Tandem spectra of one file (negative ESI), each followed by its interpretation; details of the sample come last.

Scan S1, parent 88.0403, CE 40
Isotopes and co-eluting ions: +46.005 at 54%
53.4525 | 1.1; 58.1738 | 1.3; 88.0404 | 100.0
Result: Composition C3H6NO2-; not identified further. A better scan would help confirm this. It comes off at 4.7 min.

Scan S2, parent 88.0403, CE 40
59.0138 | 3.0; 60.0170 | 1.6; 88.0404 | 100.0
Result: Ion C3H6NO2-, likely [M-H]- of C3H7NO2; structure open. A better scan would help confirm this. It comes off at 4.5 min.
Candidates for C3H7NO2 [M-H]-, with the chance of each: beta-Alanine, NCCC(=O)O, p=0.09 | N-hydroxypropanamide, CCC(=O)NO, p=0.03 | none of these, p=0.88

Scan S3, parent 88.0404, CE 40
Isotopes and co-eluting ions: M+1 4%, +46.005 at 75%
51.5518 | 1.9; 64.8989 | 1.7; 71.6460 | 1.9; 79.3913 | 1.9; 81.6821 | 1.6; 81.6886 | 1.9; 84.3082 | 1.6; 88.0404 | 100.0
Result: Composition C3H6NO2-; not identified further. A better scan would help confirm this. It comes off at 5.0 min.

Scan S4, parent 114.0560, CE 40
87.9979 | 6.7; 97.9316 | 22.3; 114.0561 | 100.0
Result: Composition C5H8NO2-; not identified further. A better scan would help confirm this. It comes off at 5.0 min.

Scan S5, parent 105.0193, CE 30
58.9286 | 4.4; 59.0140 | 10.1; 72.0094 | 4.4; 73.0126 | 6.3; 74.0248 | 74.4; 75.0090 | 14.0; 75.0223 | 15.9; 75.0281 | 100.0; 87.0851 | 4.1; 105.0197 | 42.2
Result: Composition C3H5O4-; not identified further. Some main peaks are unassigned, so the spectrum may be mixed. The spectrum may be mixed. It comes off at 4.7 min.

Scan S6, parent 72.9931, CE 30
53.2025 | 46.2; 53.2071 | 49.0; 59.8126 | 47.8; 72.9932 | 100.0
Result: Composition C2HO3-; not identified further. Another ion of the same compound would help confirm this. The spectrum may be mixed. It comes off at 4.9 min.

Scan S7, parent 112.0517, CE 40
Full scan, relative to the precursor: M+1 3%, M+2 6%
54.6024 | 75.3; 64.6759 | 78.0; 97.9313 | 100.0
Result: Composition C4H6N3O-; not identified further. A better scan would help confirm this. Some main peaks are unassigned, so the spectrum may be mixed. It comes off at 4.8 min.

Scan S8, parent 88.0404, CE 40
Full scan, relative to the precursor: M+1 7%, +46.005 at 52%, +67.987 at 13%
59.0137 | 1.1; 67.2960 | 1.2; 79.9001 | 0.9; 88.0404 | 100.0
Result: Composition C3H6NO2-; not identified further. A better scan would help confirm this. It comes off at 4.6 min.

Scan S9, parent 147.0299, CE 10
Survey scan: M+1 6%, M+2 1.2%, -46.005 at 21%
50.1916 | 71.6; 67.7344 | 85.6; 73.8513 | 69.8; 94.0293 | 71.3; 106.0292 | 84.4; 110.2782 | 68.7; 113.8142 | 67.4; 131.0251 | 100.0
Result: Best ion formula, uncertain: C5H7O5-. Some main peaks are unassigned, so the spectrum may be mixed. It comes off at 4.9 min.

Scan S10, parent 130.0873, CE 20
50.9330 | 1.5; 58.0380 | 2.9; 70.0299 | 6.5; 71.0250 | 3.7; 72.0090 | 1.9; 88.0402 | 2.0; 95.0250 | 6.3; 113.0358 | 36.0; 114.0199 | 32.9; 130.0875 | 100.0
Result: Ion C6H12NO2-, likely [M-H]- of C6H13NO2; structure open. It comes off at 4.6 min.

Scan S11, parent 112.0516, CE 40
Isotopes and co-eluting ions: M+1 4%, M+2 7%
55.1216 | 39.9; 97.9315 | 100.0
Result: Composition C4H6N3O-; not identified further. A better scan would help confirm this. Some main peaks are unassigned, so the spectrum may be mixed. It comes off at 4.9 min.

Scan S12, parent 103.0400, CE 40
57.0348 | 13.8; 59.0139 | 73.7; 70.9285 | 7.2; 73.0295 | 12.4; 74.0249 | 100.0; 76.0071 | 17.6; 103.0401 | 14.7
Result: Composition C4H7O3-; not identified further. The spectrum may be mixed. It comes off at 4.7 min.

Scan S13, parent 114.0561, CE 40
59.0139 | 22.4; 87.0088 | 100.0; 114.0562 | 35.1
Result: Composition C5H8NO2-; not identified further. A better scan would help confirm this. Some main peaks are unassigned, so the spectrum may be mixed. It comes off at 4.5 min.

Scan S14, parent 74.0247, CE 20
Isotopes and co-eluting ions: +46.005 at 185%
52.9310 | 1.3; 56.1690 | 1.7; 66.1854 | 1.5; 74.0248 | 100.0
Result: Composition C2H4NO2-; not identified further. Possibly formed in the source. It comes off at 5.0 min.

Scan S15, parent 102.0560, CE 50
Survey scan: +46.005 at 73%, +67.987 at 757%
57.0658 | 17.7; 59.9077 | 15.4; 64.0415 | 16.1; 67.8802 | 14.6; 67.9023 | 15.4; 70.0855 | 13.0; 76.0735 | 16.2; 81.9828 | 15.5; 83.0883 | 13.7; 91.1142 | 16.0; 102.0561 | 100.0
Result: Best ion formula, uncertain: C4H8NO2-. It comes off at 4.7 min.

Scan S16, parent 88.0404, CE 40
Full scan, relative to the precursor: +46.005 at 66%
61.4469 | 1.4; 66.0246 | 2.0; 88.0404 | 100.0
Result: Composition C3H6NO2-; not identified further. A better scan would help confirm this. It comes off at 4.9 min.

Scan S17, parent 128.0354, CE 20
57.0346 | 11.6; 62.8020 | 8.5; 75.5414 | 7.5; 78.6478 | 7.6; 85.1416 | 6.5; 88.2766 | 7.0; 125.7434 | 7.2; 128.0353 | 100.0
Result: Composition C5H6NO3-; not identified further. A better scan would help confirm this. It comes off at 5.0 min.

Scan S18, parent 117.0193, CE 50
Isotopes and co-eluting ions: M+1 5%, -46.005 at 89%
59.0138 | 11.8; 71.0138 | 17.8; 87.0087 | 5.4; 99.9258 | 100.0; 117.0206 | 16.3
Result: Composition C4H5O4-; not identified further. It comes off at 4.8 min.

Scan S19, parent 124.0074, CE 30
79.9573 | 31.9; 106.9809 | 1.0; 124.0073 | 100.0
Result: [M-H]- of C2H7NO3S, probably Taurine, NCCS(=O)(=O)O. Class: Organic sulfonic acids and derivatives. It comes off at 4.7 min.
Candidates for C2H7NO3S [M-H]-, with the chance of each: Taurine, NCCS(=O)(=O)O, p=0.77 | none of these, p=0.23

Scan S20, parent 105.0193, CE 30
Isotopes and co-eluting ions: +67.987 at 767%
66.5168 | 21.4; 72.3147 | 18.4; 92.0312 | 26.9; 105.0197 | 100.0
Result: Composition C3H5O4-; not identified further. A better scan would help confirm this. It comes off at 4.9 min.

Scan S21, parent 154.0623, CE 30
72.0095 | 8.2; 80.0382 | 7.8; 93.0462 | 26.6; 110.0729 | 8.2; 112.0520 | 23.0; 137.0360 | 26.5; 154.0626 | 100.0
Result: [M-H]- of C6H9N3O2, probably histidine, NC(Cc1c[nH]cn1)C(=O)O. It comes off at 4.8 min.
Candidates for C6H9N3O2 [M-H]-, with the chance of each: histidine, NC(Cc1c[nH]cn1)C(=O)O, p=0.72 | NC(Cc1cn2n1C2)C(=O)O, p=0.10 | none of these, p=0.18

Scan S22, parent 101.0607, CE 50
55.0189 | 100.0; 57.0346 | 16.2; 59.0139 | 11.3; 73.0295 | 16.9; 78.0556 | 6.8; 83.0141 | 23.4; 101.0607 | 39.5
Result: [M-H]- of C5H10O2; best candidate, uncertain: Ethyl propionate, CCOC(=O)CC. The spectrum may be mixed. It comes off at 4.8 min.
Candidates for C5H10O2 [M-H]-, with the chance of each: Ethyl propionate, CCOC(=O)CC, p=0.63 | 2-methylbutanoate, CCC(C)C(=O)O, p=0.04 | none of these, p=0.33

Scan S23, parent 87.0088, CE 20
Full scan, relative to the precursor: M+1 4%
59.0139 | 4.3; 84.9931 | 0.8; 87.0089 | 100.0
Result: Ion C3H3O3-, likely [M-H]- of C3H4O3; structure open. A better scan would help confirm this. It comes off at 4.7 min.
Candidates for C3H4O3 [M-H]-, with the chance of each: Pyruvic acid, CC(=O)C(=O)O, p=0.37 | 3-Oxopropanoic acid, O=CCC(=O)O, p=0.03 | none of these, p=0.60

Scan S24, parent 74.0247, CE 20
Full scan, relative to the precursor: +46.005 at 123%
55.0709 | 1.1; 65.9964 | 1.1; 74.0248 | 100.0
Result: Composition C2H4NO2-; not identified further. Possibly formed in the source. It comes off at 4.9 min.

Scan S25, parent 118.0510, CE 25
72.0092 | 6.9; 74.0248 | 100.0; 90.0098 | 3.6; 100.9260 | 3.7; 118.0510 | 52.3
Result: [M-H]- of C4H9NO3, probably threonine, CC(O)C(N)C(=O)O. The spectrum may be mixed. It comes off at 4.8 min.
Candidates for C4H9NO3 [M-H]-, with the chance of each: threonine, CC(O)C(N)C(=O)O, p=0.80 | 1-amino-1,3-dihydroxybutan-2-one, CC(O)C(=O)C(N)O, p=0.04 | none of these, p=0.16

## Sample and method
Acquired on: Thermo Orbitrap Exploris 120
Preparation in this study: Colon (25 mg) homogenised in cold 80% methanol, dried, reconstituted; HILIC ( Premier ZHILIC) on Orbitrap Exploris 120, negative ESI, m/z 70-1050, pooled QC runs.
Run type: pooled QC
This injection: material: Colon; chromatography: HILIC; Premier ZHILIC column (2.1 × 100 mm, 1.7 μm)
Project: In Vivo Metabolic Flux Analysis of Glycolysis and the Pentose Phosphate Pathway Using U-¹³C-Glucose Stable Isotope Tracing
